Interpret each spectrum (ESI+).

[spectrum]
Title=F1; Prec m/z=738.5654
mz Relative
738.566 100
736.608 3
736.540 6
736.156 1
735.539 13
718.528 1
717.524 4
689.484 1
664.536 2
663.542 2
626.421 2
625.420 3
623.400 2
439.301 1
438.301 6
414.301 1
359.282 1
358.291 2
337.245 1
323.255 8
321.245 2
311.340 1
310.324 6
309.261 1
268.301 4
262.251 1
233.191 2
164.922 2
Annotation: Ion formula probably C44H77NNaO6+. This ion alone may not settle the call. tR 581 s.

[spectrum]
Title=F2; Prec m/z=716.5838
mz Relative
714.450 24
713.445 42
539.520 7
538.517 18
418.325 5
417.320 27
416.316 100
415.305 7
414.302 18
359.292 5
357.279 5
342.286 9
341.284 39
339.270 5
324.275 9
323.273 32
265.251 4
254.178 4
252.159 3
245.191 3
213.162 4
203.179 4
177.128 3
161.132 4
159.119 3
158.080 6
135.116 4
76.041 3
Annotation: Ion formula probably C44H78NO6+. tR 582 s.
Possible structures for C44H77NO6 [M+H]+ (probability): 0.18 CCCCCCC(O)CCCCCCCCCCC(=O)OC1CCC2(C)C(CCC3C2CCC2(C)C(C(C)CCC(=O)NCC(=O)O)CCC32)C1 (in silico) | 0.82 none of these
Peak assignments: m/z 538.517 C34H68NO3+ (C10H10O3 lost) | m/z 416.316 C26H42NO3+ | m/z 341.284 C24H37O+ | m/z 323.273 C24H35+ | m/z 203.179 C15H23+ | m/z 158.080 C7H12NO3+ | m/z 135.116 C10H15+

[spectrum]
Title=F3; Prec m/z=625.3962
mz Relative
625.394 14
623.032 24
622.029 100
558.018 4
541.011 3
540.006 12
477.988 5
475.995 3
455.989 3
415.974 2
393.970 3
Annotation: Ion formula probably C34H57O10+. This spectrum alone may not be enough to confirm it. Much of the strong signal is not assigned to this ion. tR 582 s.

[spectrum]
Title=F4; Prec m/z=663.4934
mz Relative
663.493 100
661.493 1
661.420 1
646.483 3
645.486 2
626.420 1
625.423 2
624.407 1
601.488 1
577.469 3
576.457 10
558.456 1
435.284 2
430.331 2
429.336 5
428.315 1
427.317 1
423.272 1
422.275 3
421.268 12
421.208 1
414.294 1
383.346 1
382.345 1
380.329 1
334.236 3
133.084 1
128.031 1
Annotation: Composition C36H68N2NaO7+; not identified further. tR 587 s.

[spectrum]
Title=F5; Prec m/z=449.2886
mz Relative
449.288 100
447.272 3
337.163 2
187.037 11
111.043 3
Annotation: Ion formula probably C24H42NaO6+. This ion alone may not settle the call. tR 587 s.
Peak assignments: m/z 449.288 C24H42NaO6+ (precursor) | m/z 111.043 C6H7O2+

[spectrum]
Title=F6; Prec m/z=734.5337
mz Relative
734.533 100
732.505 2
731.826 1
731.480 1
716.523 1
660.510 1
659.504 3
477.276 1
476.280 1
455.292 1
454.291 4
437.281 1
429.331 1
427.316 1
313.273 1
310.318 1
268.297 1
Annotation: Ion formula probably C44H73NNaO6+. This scan alone may not settle the call. tR 588 s.

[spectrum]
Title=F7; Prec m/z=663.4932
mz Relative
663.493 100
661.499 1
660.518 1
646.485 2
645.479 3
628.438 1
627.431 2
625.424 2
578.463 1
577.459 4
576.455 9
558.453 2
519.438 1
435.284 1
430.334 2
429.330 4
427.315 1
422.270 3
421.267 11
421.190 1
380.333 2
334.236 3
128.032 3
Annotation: Tentatively Topostin D (D640), CCCCCCCCCCCCCC(CC(=O)NCC(=O)NC(CO)C(=O)O)OC(=O)CCCCCCCCCCCC(C)C or a related isomer (C36H68N2O7, [M+Na]+). tR 588 s.

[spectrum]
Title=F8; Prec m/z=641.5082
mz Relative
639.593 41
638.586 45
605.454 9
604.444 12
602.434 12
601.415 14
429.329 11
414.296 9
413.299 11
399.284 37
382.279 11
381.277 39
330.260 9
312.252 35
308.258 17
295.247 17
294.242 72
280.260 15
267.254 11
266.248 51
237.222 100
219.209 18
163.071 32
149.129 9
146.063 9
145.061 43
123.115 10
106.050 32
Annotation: Composition C36H69N2O7+; not identified further. tR 589 s.

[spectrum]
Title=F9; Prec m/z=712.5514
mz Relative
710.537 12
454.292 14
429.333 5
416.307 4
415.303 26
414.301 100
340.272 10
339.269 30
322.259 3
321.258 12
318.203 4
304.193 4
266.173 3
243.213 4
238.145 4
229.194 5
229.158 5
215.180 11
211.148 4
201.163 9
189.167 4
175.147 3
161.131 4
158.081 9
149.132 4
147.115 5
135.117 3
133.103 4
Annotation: Composition C44H74NO6+; not identified further. tR 590 s.

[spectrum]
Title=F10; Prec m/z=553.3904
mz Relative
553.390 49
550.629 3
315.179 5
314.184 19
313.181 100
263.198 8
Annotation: Likely formula C30H58O5S ([M+Na]+, ion C30H58NaO5S+). tR 591 s.
Possible structures for C30H58O5S [M+Na]+ (probability): 0.37 Didodecyl 3,3'-sulphinylbispropionate, CCCCCCCCCCCCOC(=O)CC[S+]([O-])CCC(=O)OCCCCCCCCCCCC | 0.63 none of these
Peak assignments: m/z 553.390 C30H58NaO5S+ (precursor) | m/z 313.181 C15H30NaO3S+

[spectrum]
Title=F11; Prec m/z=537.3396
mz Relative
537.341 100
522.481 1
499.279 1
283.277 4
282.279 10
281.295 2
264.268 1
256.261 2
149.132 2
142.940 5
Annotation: Ion formula probably C28H50NaO8+. This ion alone may not settle the call. tR 592 s.

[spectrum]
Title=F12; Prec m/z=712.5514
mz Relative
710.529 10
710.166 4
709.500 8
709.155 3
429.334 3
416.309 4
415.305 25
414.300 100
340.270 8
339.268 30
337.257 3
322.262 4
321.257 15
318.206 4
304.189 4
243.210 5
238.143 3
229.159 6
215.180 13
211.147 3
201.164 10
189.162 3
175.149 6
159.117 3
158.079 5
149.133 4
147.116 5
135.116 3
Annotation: Tentatively CCCCCC=CCC=CCCCCCCCC(=O)OC1CCC2(C)C(CCC3C2CC(O)C2(C)C(C(C)CCC(=O)NCC(=O)O)CCC32)C1 or a related isomer (C44H73NO6, [M+H]+). tR 593 s.
Possible structures for C44H73NO6 [M+H]+ (probability): 0.57 CCCCCC=CCC=CCCCCCCCC(=O)OC1CCC2(C)C(CCC3C2CC(O)C2(C)C(C(C)CCC(=O)NCC(=O)O)CCC32)C1 | 0.43 none of these
Peak assignments: m/z 414.300 C26H40NO3+ | m/z 339.268 C24H35O+ | m/z 321.257 C24H33+ | m/z 304.189 C18H26NO3+ | m/z 243.210 C18H27+ | m/z 229.159 C16H21O+ | m/z 201.164 C15H21+ | m/z 147.116 C11H15+

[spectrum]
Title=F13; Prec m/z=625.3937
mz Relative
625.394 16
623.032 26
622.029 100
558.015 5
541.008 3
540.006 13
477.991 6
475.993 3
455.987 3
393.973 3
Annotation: Ion formula probably C32H58NaO10+. This ion alone may not settle the call. Much of the strong signal is not assigned to this ion. tR 596 s.

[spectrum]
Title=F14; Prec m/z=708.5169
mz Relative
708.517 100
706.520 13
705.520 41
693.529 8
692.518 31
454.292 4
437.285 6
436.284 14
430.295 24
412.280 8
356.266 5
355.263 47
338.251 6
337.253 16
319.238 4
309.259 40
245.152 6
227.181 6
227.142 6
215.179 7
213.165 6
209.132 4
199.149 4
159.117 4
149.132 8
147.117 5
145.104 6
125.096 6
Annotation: Composition C42H71NNaO6+; not identified further. This ion alone may not settle the call. tR 599 s.

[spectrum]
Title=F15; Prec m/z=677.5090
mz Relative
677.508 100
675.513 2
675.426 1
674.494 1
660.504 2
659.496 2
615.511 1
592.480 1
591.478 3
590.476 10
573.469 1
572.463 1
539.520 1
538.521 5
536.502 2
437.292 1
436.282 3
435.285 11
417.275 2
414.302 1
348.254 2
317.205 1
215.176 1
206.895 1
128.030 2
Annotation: Ion formula probably C37H70N2NaO7+. This scan alone may not settle the call. tR 600 s.

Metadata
Organism or sample type: Homo sapiens
Mass spectrometer: maXis
Preparation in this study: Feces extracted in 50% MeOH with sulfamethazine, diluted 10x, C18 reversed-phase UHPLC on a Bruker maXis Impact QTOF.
Treatment: with buffer
Extract: 50% methanol
Method: C18 RP-UHPLC, Bruker maXis Impact
Clinical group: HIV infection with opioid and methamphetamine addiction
Material: feces
Data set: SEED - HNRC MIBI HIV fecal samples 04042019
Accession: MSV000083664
